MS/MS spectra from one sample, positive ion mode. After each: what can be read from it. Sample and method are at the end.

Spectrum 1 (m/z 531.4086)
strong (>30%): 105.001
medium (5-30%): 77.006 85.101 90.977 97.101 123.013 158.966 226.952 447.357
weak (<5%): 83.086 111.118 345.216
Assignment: [M+H]+ of C30H58O5S; probably CCCCCCCCCCCCOC(=O)CCSCCC(=O)OCCCCCCC(O)CCCCC or a near isomer. Class: Carboxylic acids and derivatives. Estimated probability 0.89. Eluted at 6.7 min.
Candidates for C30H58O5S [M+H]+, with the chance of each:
- Didodecyl 3,3'-sulphinylbispropionate, CCCCCCCCCCCCOC(=O)CC[S+]([O-])CCC(=O)OCCCCCCCCCCCC 20%
- CCCCCCCCCCCCOC(=O)CCSCC(O)C(=O)OCCCCCCCCCCCC 7%
- CCCCCCCCCCCCOC(=O)CCSCCC(=O)OCCCCCCCCCCCCO (in silico) 6%
- CCCCCCCCCCCCOC(=O)CCSCCC(=O)OCCCCCCC(O)CCCCC 5%
- other 62%
Peaks:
- 105.001 C3H5O2S+
- 97.101 C7H13+
- 85.101 C6H13+
- 77.006 C2H5OS+

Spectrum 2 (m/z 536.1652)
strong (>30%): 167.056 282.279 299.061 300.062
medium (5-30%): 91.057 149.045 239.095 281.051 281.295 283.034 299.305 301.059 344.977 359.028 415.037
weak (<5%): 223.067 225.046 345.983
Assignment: Reads as siloxane background ion. Estimated probability 0.95. Eluted at 6.9 min.

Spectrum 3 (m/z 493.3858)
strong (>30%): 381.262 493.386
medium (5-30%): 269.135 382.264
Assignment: Ion C28H54NaO5+, likely [M+Na]+ of C28H54O5; structure open. Estimated probability 0.84. Eluted at 6.8 min.
Candidates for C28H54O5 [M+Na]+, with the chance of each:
- 2-ethylhexyl 6-[6-(2-ethylhexoxy)-6-oxohexoxy]hexanoate, CCCCC(CC)COC(=O)CCCCCOCCCCCC(=O)OCC(CC)CCCC 21%
- CCCCC(CC)COC(=O)CC(OCC(CC)CCCC)C(=O)OCC(CC)CCCC (in silico) 3%
- other 76%
Peaks:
- 493.386 precursor
- 381.262 C20H38NaO5+
- 269.135 C12H22NaO5+

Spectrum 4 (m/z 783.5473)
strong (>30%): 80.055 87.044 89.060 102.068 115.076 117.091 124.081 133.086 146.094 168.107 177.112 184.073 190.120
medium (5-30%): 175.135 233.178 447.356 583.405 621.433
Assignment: Unknown. Eluted at 6.9 min.

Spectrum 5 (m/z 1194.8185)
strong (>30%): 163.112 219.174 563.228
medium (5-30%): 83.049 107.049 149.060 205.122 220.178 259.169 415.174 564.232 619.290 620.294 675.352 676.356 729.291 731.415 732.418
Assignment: [M+NH4]+ of C73H108O12, probably Antioxidant 1010, CC(C)(C)c1cc(CCC(=O)OCC(COC(=O)CCc2cc(C(C)(C)C)c(O)c(C(C)(C)C)c2)(COC(=O)CCc2cc(C(C)(C)C)c(O)c(C(C)(C)C)c2)COC(=O)CCc2cc(C(C)(C)C)c(O)c(C(C)(C)C)c2)cc(C(C)(C)C)c1O. Estimated probability 0.84. Eluted at 6.9 min.
Candidates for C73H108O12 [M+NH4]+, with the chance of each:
- Antioxidant 1010, CC(C)(C)c1cc(CCC(=O)OCC(COC(=O)CCc2cc(C(C)(C)C)c(O)c(C(C)(C)C)c2)(COC(=O)CCc2cc(C(C)(C)C)c(O)c(C(C)(C)C)c2)COC(=O)CCc2cc(C(C)(C)C)c(O)c(C(C)(C)C)c2)cc(C(C)(C)C)c1O 84%
- other 16%
Peaks:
- 731.415 C44H59O9+
- 729.291 C41H45O12+
- 675.352 C40H51O9+
- 415.174 C23H27O7+
- 259.169 C17H23O2+
- 219.174 C15H23O+ (piece *Cc1cc(C(C)(C)C)c(O)c(C(C)(C)C)c1)
- 205.122 C13H17O2+
- 163.112 C11H15O+
- 149.060 C9H9O2+
- 107.049 C7H7O+ hydroxybenzyl
- 83.049 C5H7O+

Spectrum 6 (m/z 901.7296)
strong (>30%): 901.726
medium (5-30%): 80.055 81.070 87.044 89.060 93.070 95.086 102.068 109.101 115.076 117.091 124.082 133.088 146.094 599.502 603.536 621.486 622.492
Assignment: Best ion formula, uncertain: C59H97O6+. A better scan would help confirm this. Estimated probability 0.81. Eluted at 6.9 min.
Peaks:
- 901.726 precursor
- 621.486 C41H65O4+
- 603.536 C39H71O4+
- 599.502 C39H67O4+
- 117.091 C6H13O2+
- 115.076 C6H11O2+
- 109.101 C8H13+
- 95.086 C7H11+
- 93.070 C7H9+
- 87.044 C4H7O2+
- 81.070 C6H9+

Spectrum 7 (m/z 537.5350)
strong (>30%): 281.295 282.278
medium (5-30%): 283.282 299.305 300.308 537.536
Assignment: [M+H]+ of C34H68N2O2; a weak lead is N-[2-(hexadecanoylamino)ethyl]hexadecanamide, CCCCCCCCCCCCCCCC(=O)NCCNC(=O)CCCCCCCCCCCCCCC or something close to it. Class: Fatty Acyls. Estimated probability 0.68. Eluted at 7.0 min.
Candidates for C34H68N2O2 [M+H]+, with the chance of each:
- N-[2-(hexadecanoylamino)ethyl]hexadecanamide, CCCCCCCCCCCCCCCC(=O)NCCNC(=O)CCCCCCCCCCCCCCC 68%
- other 32%
Peaks:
- 537.536 precursor
- 299.305 C18H39N2O+
- 282.278 C18H36NO+
- 281.295 C18H37N2+

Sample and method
Species: Zea mays with Bacillus subtilis
Instrument: Q-Exactive
Preparation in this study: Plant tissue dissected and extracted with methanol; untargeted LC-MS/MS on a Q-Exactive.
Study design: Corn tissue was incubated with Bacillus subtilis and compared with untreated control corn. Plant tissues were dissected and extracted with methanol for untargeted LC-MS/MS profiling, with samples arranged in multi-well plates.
Extract: methanol
Treatment: Bacillus subtilis inoculation
Material: corn plant tissue
Study: Corn-Bacillus Interaction V
Keywords: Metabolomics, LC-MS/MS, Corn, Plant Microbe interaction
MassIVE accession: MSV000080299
